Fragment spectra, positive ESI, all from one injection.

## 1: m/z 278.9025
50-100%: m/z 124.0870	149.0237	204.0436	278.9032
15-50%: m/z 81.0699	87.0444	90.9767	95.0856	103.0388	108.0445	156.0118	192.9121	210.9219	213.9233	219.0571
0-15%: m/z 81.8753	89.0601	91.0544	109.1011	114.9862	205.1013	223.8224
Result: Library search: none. No confident formula. Retention 7.7 min.

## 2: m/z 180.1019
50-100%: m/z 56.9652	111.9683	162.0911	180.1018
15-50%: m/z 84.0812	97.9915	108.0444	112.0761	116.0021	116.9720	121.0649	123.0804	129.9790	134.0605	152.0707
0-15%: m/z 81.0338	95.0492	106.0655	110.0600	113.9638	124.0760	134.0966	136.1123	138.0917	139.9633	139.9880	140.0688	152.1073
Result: Ion C10H14NO2+, likely [M+H]+ of C10H13NO2; structure open. Retention 7.7 min.

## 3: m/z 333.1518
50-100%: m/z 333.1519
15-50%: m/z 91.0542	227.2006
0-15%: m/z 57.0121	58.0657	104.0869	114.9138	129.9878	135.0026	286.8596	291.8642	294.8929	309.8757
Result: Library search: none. No confident formula. By mass alone: 91.0542 C7H7+, 58.0657 C3H8N+. Commonly read as 91.0542 (benzyl or tropylium), though other structures fit. Retention 7.7 min.

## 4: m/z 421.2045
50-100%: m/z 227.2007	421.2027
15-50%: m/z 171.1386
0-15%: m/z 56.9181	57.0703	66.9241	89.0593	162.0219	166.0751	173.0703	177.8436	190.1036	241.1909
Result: Ion C17H34NaO10+, likely [M+Na]+ of C17H34O10; structure open. Another ion of the same compound would help confirm this. Retention 7.7 min.
Assigned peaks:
- 421.2027 = C17H34NaO10+ (precursor)
- 227.2007 = C14H27O2+ loss of C3H7NaO8
- 171.1386 = C10H19O2+
- 89.0593 = C4H9O2+
- 57.0703 = C4H9+

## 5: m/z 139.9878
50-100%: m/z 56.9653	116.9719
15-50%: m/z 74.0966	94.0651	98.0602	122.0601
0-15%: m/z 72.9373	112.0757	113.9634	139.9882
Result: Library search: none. No confident formula. Retention 7.7 min.

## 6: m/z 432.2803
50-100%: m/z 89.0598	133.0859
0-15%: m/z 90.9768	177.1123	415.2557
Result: Likely Nonaethylene glycol, OCCOCCOCCOCCOCCOCCOCCOCCOCCO (C18H38O10, [M+NH4]+). Retention 7.7 min.
Assigned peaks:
- 415.2557 = C18H39O10+ loss of NH3
- 177.1123 = C8H17O4+ (piece *CCOCCOCCOCCO)
- 133.0859 = C6H13O3+ (piece *CCOCCOCCO)
- 89.0598 = C4H9O2+ (piece *CCOCCO)
Ranked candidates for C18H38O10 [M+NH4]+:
- Nonaethylene glycol, OCCOCCOCCOCCOCCOCCOCCOCCOCCO (87%)
- none of these (13%)

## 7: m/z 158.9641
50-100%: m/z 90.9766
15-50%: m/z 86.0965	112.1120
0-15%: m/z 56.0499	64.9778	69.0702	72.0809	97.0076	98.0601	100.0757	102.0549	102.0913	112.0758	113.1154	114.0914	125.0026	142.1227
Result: Likely inorganic or metal-containing ion. This scan alone may not settle the call. Retention 7.8 min.

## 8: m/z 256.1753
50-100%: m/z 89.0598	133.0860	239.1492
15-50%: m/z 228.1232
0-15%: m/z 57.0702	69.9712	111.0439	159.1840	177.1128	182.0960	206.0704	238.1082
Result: Likely pentaethylene glycol, OCCOCCOCCOCCOCCO or a close isomer (C10H22O6, [M+NH4]+). Retention 7.8 min.
Assigned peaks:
- 239.1492 = C10H23O6+ loss of NH3
- 177.1128 = C8H17O4+ loss of C2H9NO2
- 133.0860 = C6H13O3+ loss of C4H13NO3
- 111.0439 = C6H7O2+ loss of C4H19NO4
- 89.0598 = C4H9O2+ loss of C6H17NO4
- 57.0702 = C4H9+ loss of C6H17NO6
Ranked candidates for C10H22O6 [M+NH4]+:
- pentaethylene glycol, OCCOCCOCCOCCOCCO (44%)
- none of these (56%)

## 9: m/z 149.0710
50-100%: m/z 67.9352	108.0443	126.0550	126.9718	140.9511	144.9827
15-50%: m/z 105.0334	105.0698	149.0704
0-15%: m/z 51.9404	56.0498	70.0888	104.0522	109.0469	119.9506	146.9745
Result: Tentative composition C8H9N2O+. This spectrum alone may not be enough to confirm it. Much of the strong signal is not assigned to this ion. Retention 7.8 min.

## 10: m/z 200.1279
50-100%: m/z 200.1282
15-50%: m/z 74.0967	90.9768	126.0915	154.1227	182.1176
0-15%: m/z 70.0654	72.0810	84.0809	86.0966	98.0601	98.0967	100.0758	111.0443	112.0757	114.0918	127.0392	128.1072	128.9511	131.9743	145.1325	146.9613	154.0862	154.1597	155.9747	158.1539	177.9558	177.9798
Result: The ion is C10H18NO3+. Retention 7.8 min.
Assigned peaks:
- 200.1282 = C10H18NO3+ (precursor)
- 182.1176 = C10H16NO2+ loss of H2O
- 154.1227 = C9H16NO+ loss of CH2O2
- 154.0862 = C8H12NO2+ loss of C2H6O
- 128.1072 = C7H14NO+ loss of C3H4O2
- 127.0392 = C6H7O3+ loss of C4H11N
- 126.0915 = C7H12NO+ loss of C3H6O2
- 114.0918 = C6H12NO+ loss of C4H6O2
- 112.0757 = C6H10NO+ loss of C4H8O2
- 111.0443 = C6H7O2+ loss of C4H11NO
- 100.0758 = C5H10NO+ loss of C5H8O2
- 98.0967 = C6H12N+ loss of C4H6O3
- 98.0601 = C5H8NO+ loss of C5H10O2
- 86.0966 = C5H12N+ loss of C5H6O3
- 84.0809 = C5H10N+ loss of C5H8O3
- 74.0967 = C4H12N+ loss of C6H6O3
- 72.0810 = C4H10N+ loss of C6H8O3
- 70.0654 = C4H8N+ loss of C6H10O3

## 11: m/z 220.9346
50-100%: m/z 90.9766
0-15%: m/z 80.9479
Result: Likely inorganic or metal-containing ion. This scan alone may not settle the call. Retention 7.8 min.

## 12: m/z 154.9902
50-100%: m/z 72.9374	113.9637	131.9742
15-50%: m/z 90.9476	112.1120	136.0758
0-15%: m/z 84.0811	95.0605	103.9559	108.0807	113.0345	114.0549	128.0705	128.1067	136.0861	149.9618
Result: Likely iron adduct ion: FeC4H7N2O+. Retention 7.8 min.

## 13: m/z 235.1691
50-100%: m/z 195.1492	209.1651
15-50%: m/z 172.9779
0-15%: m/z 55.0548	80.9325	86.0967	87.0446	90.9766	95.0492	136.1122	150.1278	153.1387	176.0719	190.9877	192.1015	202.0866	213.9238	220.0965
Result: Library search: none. No confident formula. By mass alone: 95.0492 C6H7O+, 87.0446 C4H7O2+, 86.0967 C5H12N+, 55.0548 C4H7+. Retention 7.9 min.

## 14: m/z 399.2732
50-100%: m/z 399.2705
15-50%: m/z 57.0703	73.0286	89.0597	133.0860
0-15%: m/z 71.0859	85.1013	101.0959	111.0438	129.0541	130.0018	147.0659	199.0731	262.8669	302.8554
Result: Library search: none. Candidate ion formulas, none certain: C22H39O6+ 0.83. Top candidate: [M+H]+ of C22H38O6. Assuming C22H39O6+: fragments: 147.0659 C6H11O4+, 129.0541 C6H9O3+, 111.0438 C6H7O2+, 101.0959 C6H13O+, 85.1013 C6H13+, 73.0286 C3H5O2+, 71.0859 C5H11+, 57.0703 C4H9+. Retention 7.9 min.

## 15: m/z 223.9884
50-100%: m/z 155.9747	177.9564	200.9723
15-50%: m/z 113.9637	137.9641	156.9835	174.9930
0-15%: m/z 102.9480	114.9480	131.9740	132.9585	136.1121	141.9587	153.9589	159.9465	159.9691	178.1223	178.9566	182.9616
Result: Likely inorganic or metal-containing ion. Retention 7.9 min.

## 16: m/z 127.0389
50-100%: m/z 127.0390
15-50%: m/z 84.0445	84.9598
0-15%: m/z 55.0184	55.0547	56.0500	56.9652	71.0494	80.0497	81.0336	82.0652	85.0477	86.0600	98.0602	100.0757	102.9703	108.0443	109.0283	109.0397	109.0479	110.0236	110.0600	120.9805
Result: The ion is C6H7O3+. Retention 7.9 min.

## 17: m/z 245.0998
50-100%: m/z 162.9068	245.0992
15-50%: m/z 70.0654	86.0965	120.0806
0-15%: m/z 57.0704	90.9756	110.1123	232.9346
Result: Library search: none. No confident formula. By mass alone: 120.0806 C8H10N+, 86.0965 C5H12N+, 70.0654 C4H8N+, 57.0704 C4H9+. Commonly read as 120.0806 (phenylalanine immonium), 86.0965 (leucine or isoleucine immonium), 70.0654 (proline immonium), though other structures fit. Retention 7.9 min.

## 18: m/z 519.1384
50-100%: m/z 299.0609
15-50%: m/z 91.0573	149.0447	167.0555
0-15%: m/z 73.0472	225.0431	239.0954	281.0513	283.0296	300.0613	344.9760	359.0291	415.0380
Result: Likely siloxane background ion. Retention 8.0 min.

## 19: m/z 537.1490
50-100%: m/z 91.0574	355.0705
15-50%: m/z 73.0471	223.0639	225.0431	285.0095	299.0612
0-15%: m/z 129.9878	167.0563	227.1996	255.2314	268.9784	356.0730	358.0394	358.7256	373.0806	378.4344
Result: Likely siloxane background ion. Retention 8.0 min.

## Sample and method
Instrument: Q Exactive
Study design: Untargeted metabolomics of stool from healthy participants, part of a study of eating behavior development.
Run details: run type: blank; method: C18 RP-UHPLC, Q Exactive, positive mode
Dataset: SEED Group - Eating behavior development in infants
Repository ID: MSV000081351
